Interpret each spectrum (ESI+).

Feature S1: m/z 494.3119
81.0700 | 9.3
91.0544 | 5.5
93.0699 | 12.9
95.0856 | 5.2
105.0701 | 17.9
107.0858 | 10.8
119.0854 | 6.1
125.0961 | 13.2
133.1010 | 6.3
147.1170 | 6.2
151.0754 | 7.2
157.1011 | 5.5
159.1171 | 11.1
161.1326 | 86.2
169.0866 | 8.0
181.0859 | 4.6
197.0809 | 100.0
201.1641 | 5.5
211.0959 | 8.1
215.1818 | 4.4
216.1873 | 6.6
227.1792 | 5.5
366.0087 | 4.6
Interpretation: Ion formula probably C27H44NO7+. Confidence 0.61. tR 371 s.
Fragment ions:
227.1792 C17H23+
211.0959 C11H15O4+
201.1641 C15H21+
197.0809 C10H13O4+
181.0859 C10H13O3+
169.0866 C9H13O3+
161.1326 C12H17+
159.1171 C12H15+
157.1011 C12H13+
151.0754 C9H11O2+
147.1170 C11H15+
125.0961 C8H13O+
119.0854 C9H11+
107.0858 C8H11+
105.0701 C8H9+
95.0856 C7H11+
93.0699 C7H9+
91.0544 C7H7+
81.0700 C6H9+

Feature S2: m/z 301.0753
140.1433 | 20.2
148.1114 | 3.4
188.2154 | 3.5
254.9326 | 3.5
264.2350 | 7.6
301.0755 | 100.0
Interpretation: Ion formula probably C14H13N4O2S+. tR 237 s.

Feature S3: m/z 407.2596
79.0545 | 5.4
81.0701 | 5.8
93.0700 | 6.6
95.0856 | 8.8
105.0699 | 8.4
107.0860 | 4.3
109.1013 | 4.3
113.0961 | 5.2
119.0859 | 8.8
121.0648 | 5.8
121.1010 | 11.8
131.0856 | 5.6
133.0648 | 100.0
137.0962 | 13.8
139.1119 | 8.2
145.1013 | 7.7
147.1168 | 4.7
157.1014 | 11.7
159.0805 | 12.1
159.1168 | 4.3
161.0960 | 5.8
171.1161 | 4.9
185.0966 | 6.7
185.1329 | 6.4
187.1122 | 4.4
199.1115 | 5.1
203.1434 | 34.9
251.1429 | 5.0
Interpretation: Likely formula C27H34O3 ([M+H]+, ion C27H35O3+). Confidence 0.75. tR 360 s.
Fragment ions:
251.1429 C18H19O+
203.1434 C14H19O+
199.1115 C14H15O+
187.1122 C13H15O+
185.1329 C14H17+
185.0966 C13H13O+
171.1161 C13H15+
161.0960 C11H13O+
159.1168 C12H15+
159.0805 C11H11O+
157.1014 C12H13+
147.1168 C11H15+
145.1013 C11H13+
139.1119 C9H15O+
137.0962 C9H13O+
133.0648 C9H9O+
131.0856 C10H11+
121.0648 C8H9O+
119.0859 C9H11+
113.0961 C7H13O+
109.1013 C8H13+
107.0860 C8H11+
105.0699 C8H9+
95.0856 C7H11+
93.0700 C7H9+
81.0701 C6H9+
79.0545 C6H7+
Structure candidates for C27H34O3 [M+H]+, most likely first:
CC(C=CC=C(C)C=CC1=C(C)C(=O)CCC1(C)C)=CC=CC=C(C)C=CC(=O)O (in silico) (0.11)
none of these (0.89)

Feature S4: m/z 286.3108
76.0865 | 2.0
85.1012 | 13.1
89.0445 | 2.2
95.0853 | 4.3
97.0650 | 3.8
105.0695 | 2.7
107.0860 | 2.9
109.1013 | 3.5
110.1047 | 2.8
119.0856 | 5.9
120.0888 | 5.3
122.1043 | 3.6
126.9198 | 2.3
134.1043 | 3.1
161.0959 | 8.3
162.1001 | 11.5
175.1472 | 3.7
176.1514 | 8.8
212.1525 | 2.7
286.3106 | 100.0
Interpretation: Small ions: 85.1012 C6H13+, 76.0865 C2H10N3+. No formula scored well. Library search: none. tR 433 s.

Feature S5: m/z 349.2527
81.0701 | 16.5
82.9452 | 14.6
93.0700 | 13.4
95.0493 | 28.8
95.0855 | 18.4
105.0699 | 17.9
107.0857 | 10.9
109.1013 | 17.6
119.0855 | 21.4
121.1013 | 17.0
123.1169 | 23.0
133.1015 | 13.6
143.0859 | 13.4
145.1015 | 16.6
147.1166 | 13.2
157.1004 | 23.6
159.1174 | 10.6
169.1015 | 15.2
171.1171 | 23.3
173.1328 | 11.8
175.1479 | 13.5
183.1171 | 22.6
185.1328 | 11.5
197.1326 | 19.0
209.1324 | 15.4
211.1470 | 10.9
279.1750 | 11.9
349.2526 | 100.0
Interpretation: Ion formula probably C25H33O+. This scan alone may not settle the call. Confidence 0.77. tR 401 s.
Fragment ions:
349.2526 C25H33O+ precursor
279.1750 C20H23O+ (loss of C5H10)
209.1324 C16H17+
197.1326 C15H17+
185.1328 C14H17+
183.1171 C14H15+
175.1479 C13H19+
173.1328 C13H17+
171.1171 C13H15+
169.1015 C13H13+
159.1174 C12H15+
157.1004 C12H13+
147.1166 C11H15+
145.1015 C11H13+
143.0859 C11H11+
123.1169 C9H15+
119.0855 C9H11+
109.1013 C8H13+
107.0857 C8H11+
105.0699 C8H9+
95.0855 C7H11+
95.0493 C6H7O+
93.0700 C7H9+
81.0701 C6H9+
Structure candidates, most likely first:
CC(C=O)=CC=CC=C(C)C=CC=C(C)C=CC1C(C)=CC(O)CC1(C)C as [M+H-H2O]+ (0.07)
CC(C=O)=CC=CC=C(C)C=CC=C(C)C=CC1C(C)=CC=CC1(C)C as [M+H]+ (in silico) (0.03)
none of these (0.90)

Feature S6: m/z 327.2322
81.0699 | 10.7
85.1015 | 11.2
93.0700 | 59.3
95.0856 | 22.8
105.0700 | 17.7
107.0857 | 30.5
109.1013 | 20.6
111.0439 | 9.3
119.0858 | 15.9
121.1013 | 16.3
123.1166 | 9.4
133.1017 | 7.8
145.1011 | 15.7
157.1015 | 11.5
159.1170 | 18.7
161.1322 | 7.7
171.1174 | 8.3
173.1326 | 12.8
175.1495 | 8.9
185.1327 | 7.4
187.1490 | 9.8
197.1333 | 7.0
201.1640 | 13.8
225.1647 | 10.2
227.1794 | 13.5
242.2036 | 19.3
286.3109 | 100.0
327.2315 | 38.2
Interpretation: Likely formula C22H30O2 ([M+H]+, ion C22H31O2+). Confidence 0.77. tR 426 s.
Fragment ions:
327.2315 C22H31O2+ precursor
242.2036 C18H26+•
227.1794 C17H23+
225.1647 C17H21+
201.1640 C15H21+
197.1333 C15H17+
187.1490 C14H19+
185.1327 C14H17+
173.1326 C13H17+
171.1174 C13H15+
161.1322 C12H17+
159.1170 C12H15+
157.1015 C12H13+
145.1011 C11H13+
123.1166 C9H15+
119.0858 C9H11+
111.0439 C6H7O2+
109.1013 C8H13+
107.0857 C8H11+
105.0700 C8H9+
95.0856 C7H11+
93.0700 C7H9+
85.1015 C6H13+
81.0699 C6H9+
Structure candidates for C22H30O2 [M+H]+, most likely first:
CC(=CC=CC(C)=CC(=O)O)C=C1CCCC(C2CC2)=C1C(C)C (0.35)
CC(C=CC1=C(C)C2CCC2CC1(C)C)=CC=CC(C)=CC(=O)O (0.06)
CCC1CCC2(CC2)C(C=CC(C)=CC=CC(C)=CC(=O)O)=C1C (0.03)
none of these (0.56)

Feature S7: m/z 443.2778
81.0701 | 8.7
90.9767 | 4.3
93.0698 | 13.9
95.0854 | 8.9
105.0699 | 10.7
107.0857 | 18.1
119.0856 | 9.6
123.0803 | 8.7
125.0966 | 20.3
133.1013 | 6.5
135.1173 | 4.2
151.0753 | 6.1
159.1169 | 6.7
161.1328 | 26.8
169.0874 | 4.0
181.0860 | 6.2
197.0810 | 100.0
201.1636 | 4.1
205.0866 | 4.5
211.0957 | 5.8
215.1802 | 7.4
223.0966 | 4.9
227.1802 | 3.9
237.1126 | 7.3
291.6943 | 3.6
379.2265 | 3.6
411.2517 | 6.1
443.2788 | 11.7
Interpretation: Small ions: 161.1328 C12H17+, 159.1169 C12H15+, 125.0966 C8H13O+, 123.0803 C8H11O+, 119.0856 C9H11+, 107.0857 C8H11+, 105.0699 C8H9+, 95.0854 C7H11+, 93.0698 C7H9+, 81.0701 C6H9+. Candidate ion formulas, none certain: C27H39O5+ 0.38. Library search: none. tR 442 s.

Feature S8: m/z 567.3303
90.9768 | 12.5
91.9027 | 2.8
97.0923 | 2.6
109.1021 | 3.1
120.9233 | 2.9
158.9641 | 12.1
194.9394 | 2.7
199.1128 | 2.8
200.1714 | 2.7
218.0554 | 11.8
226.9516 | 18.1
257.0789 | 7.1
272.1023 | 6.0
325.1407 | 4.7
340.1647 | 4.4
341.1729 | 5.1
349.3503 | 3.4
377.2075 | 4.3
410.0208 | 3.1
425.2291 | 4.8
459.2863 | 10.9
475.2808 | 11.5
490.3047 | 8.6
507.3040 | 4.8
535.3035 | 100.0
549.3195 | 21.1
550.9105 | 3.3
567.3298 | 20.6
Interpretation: Ion formula probably C32H48NaO7+. Confidence 0.81. tR 464 s.
Fragment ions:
567.3298 C32H48NaO7+ precursor
549.3195 C32H46NaO6+ (loss of H2O)
535.3035 C31H44NaO6+ (loss of CH4O)
475.2808 C29H40NaO4+ (loss of C3H8O3)
459.2863 C29H40NaO3+
425.2291 C24H34NaO5+
377.2075 C23H30NaO3+
341.1729 C19H26NaO4+
325.1407 C18H22NaO4+
257.0789 C13H14NaO4+
218.0554 C10H11NaO4+•

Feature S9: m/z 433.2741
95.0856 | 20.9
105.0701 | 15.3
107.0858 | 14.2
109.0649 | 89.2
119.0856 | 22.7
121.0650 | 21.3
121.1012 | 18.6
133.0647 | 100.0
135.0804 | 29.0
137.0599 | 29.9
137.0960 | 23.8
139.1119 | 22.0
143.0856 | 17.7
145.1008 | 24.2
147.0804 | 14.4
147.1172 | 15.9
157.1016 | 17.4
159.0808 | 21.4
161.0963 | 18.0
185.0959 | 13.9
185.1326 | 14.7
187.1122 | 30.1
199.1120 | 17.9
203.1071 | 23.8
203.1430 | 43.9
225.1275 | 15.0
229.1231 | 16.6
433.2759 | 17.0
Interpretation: Likely formula C29H36O3 ([M+H]+, ion C29H37O3+). Confidence 0.77. tR 374 s.
Fragment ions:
433.2759 C29H37O3+ precursor
229.1231 C15H17O2+
225.1275 C16H17O+
203.1430 C14H19O+
203.1071 C13H15O2+
199.1120 C14H15O+
187.1122 C13H15O+
185.1326 C14H17+
185.0959 C13H13O+
161.0963 C11H13O+
159.0808 C11H11O+
157.1016 C12H13+
147.1172 C11H15+
147.0804 C10H11O+
145.1008 C11H13+
143.0856 C11H11+
139.1119 C9H15O+
137.0960 C9H13O+
137.0599 C8H9O2+
135.0804 C9H11O+
133.0647 C9H9O+
121.0650 C8H9O+
119.0856 C9H11+
109.0649 C7H9O+
107.0858 C8H11+
105.0701 C8H9+
95.0856 C7H11+

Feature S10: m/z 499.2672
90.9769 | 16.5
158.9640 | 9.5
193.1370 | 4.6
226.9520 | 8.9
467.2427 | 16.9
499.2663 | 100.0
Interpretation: Ion formula probably C27H40NaO7+. tR 330 s.

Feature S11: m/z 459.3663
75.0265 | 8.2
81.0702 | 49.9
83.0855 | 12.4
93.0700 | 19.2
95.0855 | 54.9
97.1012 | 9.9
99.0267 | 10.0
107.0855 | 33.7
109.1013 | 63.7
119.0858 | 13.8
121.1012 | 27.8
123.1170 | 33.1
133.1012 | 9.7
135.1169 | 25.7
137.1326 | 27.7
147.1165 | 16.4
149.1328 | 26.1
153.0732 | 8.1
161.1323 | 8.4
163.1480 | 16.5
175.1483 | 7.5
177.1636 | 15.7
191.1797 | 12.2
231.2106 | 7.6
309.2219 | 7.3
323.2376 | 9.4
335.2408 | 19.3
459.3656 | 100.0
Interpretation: Candidate ion formulas, none certain: C30H51OS+ 0.85. If C30H51OS+: assigned ions: 335.2408 C21H35OS+, 231.2106 C17H27+, 191.1797 C14H23+, 177.1636 C13H21+, 175.1483 C13H19+, 163.1480 C12H19+, 161.1323 C12H17+, 153.0732 C9H13S+, 149.1328 C11H17+, 147.1165 C11H15+, 137.1326 C10H17+, 135.1169 C10H15+, 123.1170 C9H15+, 119.0858 C9H11+, 109.1013 C8H13+, 107.0855 C8H11+, 99.0267 C5H7S+, 97.1012 C7H13+, 95.0855 C7H11+, 93.0700 C7H9+, 83.0855 C6H11+, 81.0702 C6H9+, 75.0265 C3H7S+. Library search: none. tR 452 s.

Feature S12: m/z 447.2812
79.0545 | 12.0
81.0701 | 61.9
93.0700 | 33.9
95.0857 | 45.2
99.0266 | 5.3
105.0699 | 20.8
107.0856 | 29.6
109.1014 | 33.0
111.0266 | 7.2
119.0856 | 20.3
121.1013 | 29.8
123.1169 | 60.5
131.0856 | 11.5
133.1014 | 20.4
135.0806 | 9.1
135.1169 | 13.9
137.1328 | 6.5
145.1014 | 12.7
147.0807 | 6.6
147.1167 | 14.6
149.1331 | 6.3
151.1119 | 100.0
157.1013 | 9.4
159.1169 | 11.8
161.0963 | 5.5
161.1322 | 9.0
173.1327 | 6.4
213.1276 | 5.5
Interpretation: Small ions: 173.1327 C13H17+, 161.1322 C12H17+, 159.1169 C12H15+, 157.1013 C12H13+, 151.1119 C10H15O+, 149.1331 C11H17+, 147.1167 C11H15+, 145.1014 C11H13+, 137.1328 C10H17+, 135.1169 C10H15+, 135.0806 C9H11O+, 131.0856 C10H11+, 123.1169 C9H15+, 119.0856 C9H11+, 109.1014 C8H13+, 107.0856 C8H11+, 105.0699 C8H9+, 95.0857 C7H11+, 93.0700 C7H9+, 81.0701 C6H9+, 79.0545 C6H7+. Candidate ion formulas, none certain: C20H39N4O7+ 0.39. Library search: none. tR 444 s.

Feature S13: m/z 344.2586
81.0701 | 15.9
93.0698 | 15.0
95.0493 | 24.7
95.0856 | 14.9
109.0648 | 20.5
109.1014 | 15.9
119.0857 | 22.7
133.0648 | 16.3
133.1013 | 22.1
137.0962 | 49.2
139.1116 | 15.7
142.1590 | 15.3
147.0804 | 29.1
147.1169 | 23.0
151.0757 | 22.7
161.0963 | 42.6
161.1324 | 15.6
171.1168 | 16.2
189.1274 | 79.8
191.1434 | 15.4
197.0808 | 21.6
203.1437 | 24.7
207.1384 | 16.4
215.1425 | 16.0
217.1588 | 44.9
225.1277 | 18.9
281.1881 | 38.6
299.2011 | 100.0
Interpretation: Ion formula probably C22H34NO2+. Confidence 0.87. tR 302 s.
Fragment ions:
299.2011 C20H27O2+ (loss of C2H7N)
217.1588 C15H21O+
215.1425 C15H19O+
207.1384 C13H19O2+
203.1437 C14H19O+
191.1434 C13H19O+
189.1274 C13H17O+
171.1168 C13H15+
161.1324 C12H17+
161.0963 C11H13O+
151.0757 C9H11O2+
147.1169 C11H15+
147.0804 C10H11O+
142.1590 C9H20N+
139.1116 C9H15O+
137.0962 C9H13O+
133.0648 C9H9O+
119.0857 C9H11+
109.1014 C8H13+
109.0648 C7H9O+
95.0856 C7H11+
95.0493 C6H7O+
93.0698 C7H9+
81.0701 C6H9+

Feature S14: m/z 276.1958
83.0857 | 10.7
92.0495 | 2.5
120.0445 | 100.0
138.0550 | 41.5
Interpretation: Tentatively Menthyl anthranilate, CC1CCC(C(C)C)C(OC(=O)c2ccccc2N)C1 (C17H25NO2, [M+H]+). Likely class: Prenol lipids. Confidence 0.69. tR 409 s.
Fragment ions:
138.0550 C7H8NO2+
120.0445 C7H6NO+
83.0857 C6H11+
Structure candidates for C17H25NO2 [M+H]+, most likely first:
Menthyl anthranilate, CC1CCC(C(C)C)C(OC(=O)c2ccccc2N)C1 (0.69)
Citronellyl anthranilate, CC(C)=CCCC(C)CCOC(=O)c1ccccc1N (0.15)
none of these (0.16)

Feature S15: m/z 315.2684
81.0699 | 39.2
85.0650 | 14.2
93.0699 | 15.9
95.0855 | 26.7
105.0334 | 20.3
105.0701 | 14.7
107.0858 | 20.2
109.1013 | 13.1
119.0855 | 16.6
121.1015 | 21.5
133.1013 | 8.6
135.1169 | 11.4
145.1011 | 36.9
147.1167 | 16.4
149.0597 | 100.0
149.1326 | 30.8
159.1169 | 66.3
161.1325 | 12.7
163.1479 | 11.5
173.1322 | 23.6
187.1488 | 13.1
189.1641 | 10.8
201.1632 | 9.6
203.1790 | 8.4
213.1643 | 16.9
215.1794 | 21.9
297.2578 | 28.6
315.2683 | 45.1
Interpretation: Composition C22H35O+; not identified further. Likely class: Steroids and steroid derivatives. Confidence 1.00. tR 354 s.
Fragment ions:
315.2683 C22H35O+ precursor
297.2578 C22H33+ (loss of H2O)
215.1794 C16H23+
213.1643 C16H21+
203.1790 C15H23+
201.1632 C15H21+
189.1641 C14H21+
187.1488 C14H19+
173.1322 C13H17+
163.1479 C12H19+
161.1325 C12H17+
159.1169 C12H15+
149.1326 C11H17+
147.1167 C11H15+
145.1011 C11H13+
135.1169 C10H15+
119.0855 C9H11+
109.1013 C8H13+
107.0858 C8H11+
105.0701 C8H9+
105.0334 C7H5O+
95.0855 C7H11+
93.0699 C7H9+
85.0650 C5H9O+
81.0699 C6H9+
Structure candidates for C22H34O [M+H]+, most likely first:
CC(=O)C1CCC2C3CC=C4CC(C)CCC4(C)C3CCC12C (0.16)
none of these (0.84)

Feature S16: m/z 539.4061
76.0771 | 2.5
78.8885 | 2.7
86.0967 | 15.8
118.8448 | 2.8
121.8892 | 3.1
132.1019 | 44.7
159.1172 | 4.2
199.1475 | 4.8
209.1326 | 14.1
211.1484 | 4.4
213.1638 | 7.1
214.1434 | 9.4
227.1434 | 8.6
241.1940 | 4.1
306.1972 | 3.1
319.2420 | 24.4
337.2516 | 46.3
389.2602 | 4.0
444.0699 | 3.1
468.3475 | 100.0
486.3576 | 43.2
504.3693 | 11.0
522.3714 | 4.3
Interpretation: [M+NH4]+ of C30H51NO6; probably Leucocholic acid, CC(C)CC(NC(=O)CCC(C)C1CCC2C3C(O)CC4CC(O)CCC4(C)C3CC(O)C12C)C(=O)O or a near isomer. Confidence 0.82. tR 251 s.
Fragment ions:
504.3693 C30H50NO5+ (loss of H2O + NH3)
486.3576 C30H48NO4+ (loss of 2 H2O + NH3)
468.3475 C30H46NO3+ (loss of H9NO3)
227.1434 C16H19O+
214.1434 C11H20NO3+
213.1638 C16H21+
211.1484 C16H19+
209.1326 C16H17+
199.1475 C15H19+
159.1172 C12H15+
132.1019 C6H14NO2+
86.0967 C5H12N+
Structure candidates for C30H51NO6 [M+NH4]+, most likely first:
Leucocholic acid, CC(C)CC(NC(=O)CCC(C)C1CCC2C3C(O)CC4CC(O)CCC4(C)C3CC(O)C12C)C(=O)O (0.82)
none of these (0.18)

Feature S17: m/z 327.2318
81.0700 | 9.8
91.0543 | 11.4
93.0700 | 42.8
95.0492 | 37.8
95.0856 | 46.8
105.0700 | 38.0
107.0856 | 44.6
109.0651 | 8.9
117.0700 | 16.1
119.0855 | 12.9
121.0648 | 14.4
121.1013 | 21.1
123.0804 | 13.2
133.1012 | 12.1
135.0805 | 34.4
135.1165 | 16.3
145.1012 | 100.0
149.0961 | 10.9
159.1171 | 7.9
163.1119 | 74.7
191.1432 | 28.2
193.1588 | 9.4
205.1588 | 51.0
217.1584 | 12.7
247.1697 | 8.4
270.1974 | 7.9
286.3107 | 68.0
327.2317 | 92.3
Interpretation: Likely formula C22H30O2 ([M+H]+, ion C22H31O2+). Confidence 0.75. tR 386 s.
Fragment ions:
327.2317 C22H31O2+ precursor
247.1697 C16H23O2+ (loss of C6H8)
217.1584 C15H21O+
205.1588 C14H21O+
193.1588 C13H21O+
191.1432 C13H19O+
163.1119 C11H15O+
159.1171 C12H15+
149.0961 C10H13O+
145.1012 C11H13+
135.1165 C10H15+
135.0805 C9H11O+
123.0804 C8H11O+
121.0648 C8H9O+
119.0855 C9H11+
117.0700 C9H9+
109.0651 C7H9O+
107.0856 C8H11+
105.0700 C8H9+
95.0856 C7H11+
95.0492 C6H7O+
93.0700 C7H9+
91.0543 C7H7+
81.0700 C6H9+

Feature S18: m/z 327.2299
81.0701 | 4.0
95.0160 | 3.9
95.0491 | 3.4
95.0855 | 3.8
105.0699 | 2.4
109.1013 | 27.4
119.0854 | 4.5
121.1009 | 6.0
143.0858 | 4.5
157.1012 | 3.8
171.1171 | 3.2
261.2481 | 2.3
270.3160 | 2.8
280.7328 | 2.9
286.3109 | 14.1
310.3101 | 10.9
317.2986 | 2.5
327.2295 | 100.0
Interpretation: Small ions: 157.1012 C12H13+, 119.0854 C9H11+, 109.1013 C8H13+, 105.0699 C8H9+, 95.0855 C7H11+, 95.0491 C6H7O+, 81.0701 C6H9+. No formula scored well. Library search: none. tR 342 s.

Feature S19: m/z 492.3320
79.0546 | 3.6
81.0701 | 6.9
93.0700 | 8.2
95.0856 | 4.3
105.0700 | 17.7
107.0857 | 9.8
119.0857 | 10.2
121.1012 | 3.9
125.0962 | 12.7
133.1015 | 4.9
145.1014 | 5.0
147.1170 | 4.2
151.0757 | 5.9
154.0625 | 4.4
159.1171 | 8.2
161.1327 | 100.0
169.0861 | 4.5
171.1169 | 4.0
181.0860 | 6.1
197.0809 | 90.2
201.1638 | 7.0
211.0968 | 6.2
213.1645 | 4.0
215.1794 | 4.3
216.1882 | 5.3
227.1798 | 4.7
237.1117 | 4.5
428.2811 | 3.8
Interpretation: Ion formula probably C28H46NO6+. Confidence 0.62. tR 441 s.
Fragment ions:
237.1117 C13H17O4+
227.1798 C17H23+
215.1794 C16H23+
213.1645 C16H21+
211.0968 C11H15O4+
201.1638 C15H21+
197.0809 C10H13O4+
181.0860 C10H13O3+
169.0861 C9H13O3+
161.1327 C12H17+
159.1171 C12H15+
151.0757 C9H11O2+
147.1170 C11H15+
145.1014 C11H13+
125.0962 C8H13O+
119.0857 C9H11+
107.0857 C8H11+
105.0700 C8H9+
95.0856 C7H11+
93.0700 C7H9+
81.0701 C6H9+

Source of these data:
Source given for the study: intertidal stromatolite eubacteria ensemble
MS platform: Q Exactive
Preparation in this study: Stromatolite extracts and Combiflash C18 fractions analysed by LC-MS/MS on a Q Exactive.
Setting: intertidal pool
Dataset: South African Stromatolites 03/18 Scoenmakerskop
